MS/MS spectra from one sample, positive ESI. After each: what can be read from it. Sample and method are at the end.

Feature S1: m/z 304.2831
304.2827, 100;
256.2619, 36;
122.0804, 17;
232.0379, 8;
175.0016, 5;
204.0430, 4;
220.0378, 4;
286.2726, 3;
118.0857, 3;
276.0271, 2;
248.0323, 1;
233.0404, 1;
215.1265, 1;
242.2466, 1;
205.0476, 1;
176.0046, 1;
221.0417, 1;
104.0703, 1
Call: Tentatively N,N-bis(2-hydroxyethyl)tridecan-1-amine oxide, CCCCCCCCCCCCC[N+]([O-])(CCO)CCO or a related isomer (C17H37NO3, [M+H]+). Likely class: Organonitrogen compounds. Estimated probability 0.66. Retention 158 s.
Peak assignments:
118.0857: C5H12NO2+
122.0804: C4H12NO3+
256.2619: C16H34NO+ (CH4O2 lost)
286.2726: C17H36NO2+ (H2O lost)
304.2827: C17H38NO3+ precursor
Chance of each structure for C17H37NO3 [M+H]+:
N,N-bis(2-hydroxyethyl)tridecan-1-amine oxide, CCCCCCCCCCCCC[N+]([O-])(CCO)CCO, p=0.66
CC(C)CCCCCCCCCC[N+]([O-])(CCO)CCO (in silico), p=0.03
something else, p=0.31

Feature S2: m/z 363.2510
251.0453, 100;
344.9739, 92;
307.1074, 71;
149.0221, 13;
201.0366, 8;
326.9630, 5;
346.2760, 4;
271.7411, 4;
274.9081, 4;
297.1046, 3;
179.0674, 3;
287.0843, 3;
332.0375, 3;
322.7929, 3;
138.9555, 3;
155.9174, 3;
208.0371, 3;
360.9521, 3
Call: Tentative composition C22H35O4+. Some main peaks are unassigned, so the spectrum may be mixed. Retention 161 s.

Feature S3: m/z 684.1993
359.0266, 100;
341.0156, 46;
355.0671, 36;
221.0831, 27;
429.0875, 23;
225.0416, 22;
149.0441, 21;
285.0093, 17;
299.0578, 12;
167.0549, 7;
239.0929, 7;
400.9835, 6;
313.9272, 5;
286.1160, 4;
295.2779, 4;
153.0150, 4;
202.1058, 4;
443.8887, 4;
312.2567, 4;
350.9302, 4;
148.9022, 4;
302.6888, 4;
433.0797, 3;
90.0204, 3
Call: Reads as siloxane background ion. Estimated probability 0.95. Retention 176 s.

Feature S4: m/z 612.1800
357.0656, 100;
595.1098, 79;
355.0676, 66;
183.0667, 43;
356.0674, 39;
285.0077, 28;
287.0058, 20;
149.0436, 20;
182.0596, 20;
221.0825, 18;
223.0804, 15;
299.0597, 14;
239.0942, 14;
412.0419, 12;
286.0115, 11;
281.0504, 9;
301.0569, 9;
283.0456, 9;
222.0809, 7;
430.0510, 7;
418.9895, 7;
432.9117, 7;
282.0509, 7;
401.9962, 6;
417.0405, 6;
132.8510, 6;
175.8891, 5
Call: Reads as siloxane background ion. A better scan would help confirm this. Estimated probability 0.93. Retention 178 s.

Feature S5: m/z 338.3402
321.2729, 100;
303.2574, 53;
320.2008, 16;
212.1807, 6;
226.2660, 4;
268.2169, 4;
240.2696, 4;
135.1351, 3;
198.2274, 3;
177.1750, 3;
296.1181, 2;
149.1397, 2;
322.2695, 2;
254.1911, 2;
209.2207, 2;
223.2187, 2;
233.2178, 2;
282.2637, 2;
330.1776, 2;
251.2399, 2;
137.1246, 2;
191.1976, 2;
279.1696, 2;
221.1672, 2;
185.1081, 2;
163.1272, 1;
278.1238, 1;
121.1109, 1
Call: The ion is C22H44NO+. A better scan would help confirm this. Some main peaks are unassigned, so the spectrum may be mixed. Retention 185 s.

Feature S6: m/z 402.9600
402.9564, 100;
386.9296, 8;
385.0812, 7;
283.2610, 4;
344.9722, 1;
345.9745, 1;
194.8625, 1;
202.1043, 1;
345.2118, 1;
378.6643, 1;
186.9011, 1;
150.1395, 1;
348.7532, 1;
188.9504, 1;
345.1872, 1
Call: Reads as inorganic or metal-containing ion. A better scan would help confirm this. Estimated probability 0.69. Retention 187 s.

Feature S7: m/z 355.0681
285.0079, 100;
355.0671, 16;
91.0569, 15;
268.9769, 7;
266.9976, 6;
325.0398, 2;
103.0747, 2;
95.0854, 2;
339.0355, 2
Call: Reads as siloxane background ion. Estimated probability 0.95. Retention 201 s.

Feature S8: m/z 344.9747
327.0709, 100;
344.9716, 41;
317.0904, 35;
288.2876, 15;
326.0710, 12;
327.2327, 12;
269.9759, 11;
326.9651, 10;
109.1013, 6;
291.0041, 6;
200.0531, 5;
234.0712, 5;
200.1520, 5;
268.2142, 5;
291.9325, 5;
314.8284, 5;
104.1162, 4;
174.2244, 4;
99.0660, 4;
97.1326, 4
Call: Neutral losses: H2O to 326.9651. Low-mass fragments fit 109.1013 C8H13+. Retention 218 s.

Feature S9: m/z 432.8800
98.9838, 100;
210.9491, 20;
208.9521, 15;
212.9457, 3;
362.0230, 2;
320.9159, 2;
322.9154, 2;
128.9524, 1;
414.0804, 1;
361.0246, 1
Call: Reads as inorganic or metal-containing ion. Estimated probability 0.80. Retention 226 s.

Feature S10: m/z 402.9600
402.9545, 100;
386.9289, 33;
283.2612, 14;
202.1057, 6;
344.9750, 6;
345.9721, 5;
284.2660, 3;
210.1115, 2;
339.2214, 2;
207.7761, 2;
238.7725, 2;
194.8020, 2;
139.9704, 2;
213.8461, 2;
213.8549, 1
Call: Reads as inorganic or metal-containing ion. A better scan would help confirm this. Estimated probability 0.75. Retention 252 s.

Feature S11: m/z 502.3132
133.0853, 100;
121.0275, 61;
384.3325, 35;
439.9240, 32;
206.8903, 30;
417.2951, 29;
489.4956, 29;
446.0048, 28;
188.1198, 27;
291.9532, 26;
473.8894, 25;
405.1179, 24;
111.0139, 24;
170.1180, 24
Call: Tentative composition C29H44NO6+. A better scan would help confirm this. Retention 280 s.

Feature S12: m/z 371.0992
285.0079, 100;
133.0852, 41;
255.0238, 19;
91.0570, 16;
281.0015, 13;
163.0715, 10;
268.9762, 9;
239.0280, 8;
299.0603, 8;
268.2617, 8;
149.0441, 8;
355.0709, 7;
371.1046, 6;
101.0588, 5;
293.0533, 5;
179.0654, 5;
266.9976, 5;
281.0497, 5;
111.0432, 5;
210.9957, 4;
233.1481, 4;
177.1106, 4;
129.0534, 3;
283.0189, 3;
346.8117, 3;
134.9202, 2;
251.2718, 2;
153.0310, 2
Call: Reads as siloxane background ion. Estimated probability 0.95. Retention 284 s.

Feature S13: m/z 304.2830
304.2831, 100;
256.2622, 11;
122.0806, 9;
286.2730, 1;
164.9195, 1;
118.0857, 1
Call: Tentatively N,N-bis(2-hydroxyethyl)tridecan-1-amine oxide, CCCCCCCCCCCCC[N+]([O-])(CCO)CCO or a related isomer (C17H37NO3, [M+H]+). Likely class: Organonitrogen compounds. Estimated probability 0.52. Retention 285 s.
Peak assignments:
118.0857: C5H12NO2+
122.0806: C4H12NO3+
256.2622: C16H34NO+ (CH4O2 lost)
286.2730: C17H36NO2+ (H2O lost)
304.2831: C17H38NO3+ precursor
Chance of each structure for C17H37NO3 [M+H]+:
N,N-bis(2-hydroxyethyl)tridecan-1-amine oxide, CCCCCCCCCCCCC[N+]([O-])(CCO)CCO, p=0.39
something else, p=0.61

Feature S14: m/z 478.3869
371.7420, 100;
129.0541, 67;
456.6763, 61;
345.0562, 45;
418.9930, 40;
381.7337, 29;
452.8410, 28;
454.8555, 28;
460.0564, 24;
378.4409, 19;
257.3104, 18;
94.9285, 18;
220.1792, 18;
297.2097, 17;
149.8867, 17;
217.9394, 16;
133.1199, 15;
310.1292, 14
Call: Tentative composition C29H52NO4+. Some main peaks are unassigned, so the spectrum may be mixed. Retention 308 s.

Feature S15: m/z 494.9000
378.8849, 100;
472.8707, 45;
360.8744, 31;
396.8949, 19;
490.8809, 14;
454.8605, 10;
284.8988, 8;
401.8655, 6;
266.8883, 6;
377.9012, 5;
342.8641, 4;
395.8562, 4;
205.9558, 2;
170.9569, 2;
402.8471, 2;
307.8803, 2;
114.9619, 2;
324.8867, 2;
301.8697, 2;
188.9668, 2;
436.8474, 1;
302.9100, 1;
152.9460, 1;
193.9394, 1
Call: Reads as inorganic or metal-containing ion. Estimated probability 0.80. Retention 315 s.

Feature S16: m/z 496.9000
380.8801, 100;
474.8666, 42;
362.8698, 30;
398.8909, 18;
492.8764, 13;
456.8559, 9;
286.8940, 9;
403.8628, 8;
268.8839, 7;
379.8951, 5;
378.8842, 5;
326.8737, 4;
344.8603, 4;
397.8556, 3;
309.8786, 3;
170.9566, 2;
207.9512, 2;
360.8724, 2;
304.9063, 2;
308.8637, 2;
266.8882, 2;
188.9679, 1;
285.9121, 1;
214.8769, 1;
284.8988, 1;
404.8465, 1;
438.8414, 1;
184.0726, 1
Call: Reads as inorganic or metal-containing ion. Estimated probability 0.80. Retention 318 s.

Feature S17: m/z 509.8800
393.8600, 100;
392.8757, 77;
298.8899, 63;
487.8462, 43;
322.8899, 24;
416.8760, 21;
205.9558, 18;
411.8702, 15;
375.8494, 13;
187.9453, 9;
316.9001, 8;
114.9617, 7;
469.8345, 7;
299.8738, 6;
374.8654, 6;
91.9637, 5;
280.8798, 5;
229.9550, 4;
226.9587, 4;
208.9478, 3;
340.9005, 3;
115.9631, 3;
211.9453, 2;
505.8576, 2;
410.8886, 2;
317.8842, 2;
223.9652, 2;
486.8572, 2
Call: Reads as inorganic or metal-containing ion. Estimated probability 0.80. Retention 319 s.

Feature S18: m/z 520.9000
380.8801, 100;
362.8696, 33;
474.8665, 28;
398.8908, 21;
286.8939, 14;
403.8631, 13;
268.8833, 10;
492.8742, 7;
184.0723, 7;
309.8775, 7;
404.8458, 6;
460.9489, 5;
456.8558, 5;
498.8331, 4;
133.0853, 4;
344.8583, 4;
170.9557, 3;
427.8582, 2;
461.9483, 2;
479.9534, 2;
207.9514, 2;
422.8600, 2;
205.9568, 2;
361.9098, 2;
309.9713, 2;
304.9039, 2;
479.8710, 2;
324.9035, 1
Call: Reads as inorganic or metal-containing ion. Estimated probability 0.80. Retention 336 s.

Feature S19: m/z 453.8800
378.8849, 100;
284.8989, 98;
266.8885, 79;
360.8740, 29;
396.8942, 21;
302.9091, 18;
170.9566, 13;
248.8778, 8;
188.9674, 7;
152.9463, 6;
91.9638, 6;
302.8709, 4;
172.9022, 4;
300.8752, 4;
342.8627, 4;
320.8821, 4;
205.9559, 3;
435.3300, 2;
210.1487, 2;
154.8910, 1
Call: Reads as inorganic or metal-containing ion. Estimated probability 0.80. Retention 343 s.

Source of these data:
Sample origin: Homo sapiens
MS platform: LTQ Orbitrap Velos
Preparation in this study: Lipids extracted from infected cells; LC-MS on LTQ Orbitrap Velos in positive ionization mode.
Sample: material: cells; time: 36 h post-infection; strain: 2B4; dose: MOI 5; method: lipidomics, positive ionization, LTQ Orbitrap Velos; treatment: mock infection
Data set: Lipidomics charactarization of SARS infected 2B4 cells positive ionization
